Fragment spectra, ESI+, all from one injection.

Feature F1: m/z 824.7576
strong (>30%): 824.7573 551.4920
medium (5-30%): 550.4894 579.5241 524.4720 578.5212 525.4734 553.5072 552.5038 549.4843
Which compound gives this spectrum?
Best ion formula, uncertain: C51H100NO6+. What was isolated is the M+2 isotope of that ion. Retention time: 10.4 min.

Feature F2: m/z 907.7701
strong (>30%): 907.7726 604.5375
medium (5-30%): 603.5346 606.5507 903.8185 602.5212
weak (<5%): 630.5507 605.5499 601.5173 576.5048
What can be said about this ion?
Best ion formula, uncertain: C57H104NaO6+. Class: Glycerolipids. Retention time: 10.7 min.
Peak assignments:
  603.5346 = C39H71O4+
  605.5499 = C39H73O4+
  907.7726 = C57H104NaO6+ precursor

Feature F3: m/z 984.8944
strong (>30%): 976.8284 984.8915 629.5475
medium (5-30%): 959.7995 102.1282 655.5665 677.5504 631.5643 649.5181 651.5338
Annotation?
Best ion formula, uncertain: C63H118NO6+. Some main peaks are unassigned, so the spectrum may be mixed. Retention time: 10.6 min.

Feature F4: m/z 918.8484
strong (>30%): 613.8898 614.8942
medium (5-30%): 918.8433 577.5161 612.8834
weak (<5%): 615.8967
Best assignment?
Ion formula C58H112NO6+; adduct and structure open. This scan alone may not settle the call. Some main peaks are unassigned, so the spectrum may be mixed. Retention time: 10.4 min.

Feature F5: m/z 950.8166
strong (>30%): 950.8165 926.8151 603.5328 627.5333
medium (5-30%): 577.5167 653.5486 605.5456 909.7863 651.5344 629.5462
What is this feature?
Best ion formula, uncertain: C61H108NO6+. Class: Glycerolipids. Retention time: 10.6 min.
Peak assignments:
  577.5167 = C37H69O4+
  603.5328 = C39H71O4+
  627.5333 = C41H71O4+
  629.5462 = C41H73O4+
  651.5344 = C43H71O4+
  653.5486 = C43H73O4+
  909.7863 = C59H105O6+
  950.8165 = C61H108NO6+ precursor

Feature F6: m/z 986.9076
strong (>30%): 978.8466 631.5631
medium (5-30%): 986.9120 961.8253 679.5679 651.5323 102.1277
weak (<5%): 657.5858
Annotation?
Ion formula C63H120NO6+; adduct and structure open. This scan alone may not settle the call. Some main peaks are unassigned, so the spectrum may be mixed. Retention time: 10.7 min.

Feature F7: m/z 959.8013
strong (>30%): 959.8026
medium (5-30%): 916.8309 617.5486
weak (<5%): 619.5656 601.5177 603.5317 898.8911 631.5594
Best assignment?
Best ion formula, uncertain: C61H108NaO6+. This scan alone may not settle the call. Retention time: 10.9 min.

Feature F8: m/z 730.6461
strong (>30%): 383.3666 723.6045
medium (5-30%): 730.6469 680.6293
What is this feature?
[M+NH4]+ of C50H80O2; a weak lead is SE 28:1/22:5, CCC=CCC=CCC=CCC=CCC=CCCCCCC(=O)OC1CCC2(C)C(=CCC3C2CCC2(C)C(C(C)CCC(C)C(C)C)CCC32)C1 or something close to it. Class: Steroids and steroid derivatives. Retention time: 10.9 min.
Peak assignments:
  383.3666 = C28H47+
  680.6293 = C46H82NO2+
  730.6469 = C50H84NO2+ precursor
Candidates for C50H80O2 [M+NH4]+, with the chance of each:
  SE 28:1/22:5, CCC=CCC=CCC=CCC=CCC=CCCCCCC(=O)OC1CCC2(C)C(=CCC3C2CCC2(C)C(C(C)CCC(C)C(C)C)CCC32)C1 62%
  something else 38%

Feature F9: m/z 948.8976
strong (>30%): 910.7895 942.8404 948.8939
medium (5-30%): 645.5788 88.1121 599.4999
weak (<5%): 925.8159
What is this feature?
Ion formula C60H118NO6+; adduct and structure open. This scan alone may not settle the call. Some main peaks are unassigned, so the spectrum may be mixed. Retention time: 10.9 min.

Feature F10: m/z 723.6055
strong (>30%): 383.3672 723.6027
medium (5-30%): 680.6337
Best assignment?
Likely formula C49H80O2 ([M+Na]+, ion C49H80NaO2+). Another ion of the same compound would help confirm this. Retention time: 10.9 min.
Peak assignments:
  383.3672 = C28H47+
  723.6027 = C49H80NaO2+ precursor

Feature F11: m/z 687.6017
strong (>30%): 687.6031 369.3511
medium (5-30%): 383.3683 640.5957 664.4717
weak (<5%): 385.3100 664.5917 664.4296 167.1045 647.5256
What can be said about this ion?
Best ion formula, uncertain: C46H80NaO2+. Another ion of the same compound would help confirm this. Retention time: 10.8 min.
Peak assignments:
  167.1045 = C8H16NaO2+
  369.3511 = C27H45+
  383.3683 = C28H47+
  385.3100 = C26H41O2+
  687.6031 = C46H80NaO2+ precursor

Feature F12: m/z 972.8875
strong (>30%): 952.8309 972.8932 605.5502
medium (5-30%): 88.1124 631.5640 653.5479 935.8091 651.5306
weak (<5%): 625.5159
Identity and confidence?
Best ion formula, uncertain: C62H116NO6+. What was isolated is the M+2 isotope of that ion. Retention time: 10.7 min.

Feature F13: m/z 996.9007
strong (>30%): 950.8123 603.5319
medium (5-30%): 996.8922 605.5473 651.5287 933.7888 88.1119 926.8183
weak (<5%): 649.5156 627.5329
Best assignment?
Best ion formula, uncertain: C64H118NO6+. Some main peaks are unassigned, so the spectrum may be mixed. Retention time: 10.6 min.

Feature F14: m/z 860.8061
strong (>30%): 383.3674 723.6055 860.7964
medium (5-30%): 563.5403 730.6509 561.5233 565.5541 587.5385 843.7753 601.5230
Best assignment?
Likely formula C55H102O5 ([M+NH4]+, ion C55H106NO5+). Retention time: 10.9 min.
Peak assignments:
  383.3674 = C28H47+
  561.5233 = C37H69O3+
  563.5403 = C37H71O3+
  565.5541 = C37H73O3+
  587.5385 = C39H71O3+
  843.7753 = C55H103O5+
  860.7964 = C55H106NO5+ precursor

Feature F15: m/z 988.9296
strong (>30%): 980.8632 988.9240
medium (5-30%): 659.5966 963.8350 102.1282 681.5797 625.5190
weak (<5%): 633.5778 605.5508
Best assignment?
Best ion formula, uncertain: C63H122NO6+. Some main peaks are unassigned, so the spectrum may be mixed. Retention time: 10.9 min.

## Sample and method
Organism or sample type: Mus musculus
Run details: material: plasma; treatment: maternal Western diet plus BPA; time: 10 months
Study: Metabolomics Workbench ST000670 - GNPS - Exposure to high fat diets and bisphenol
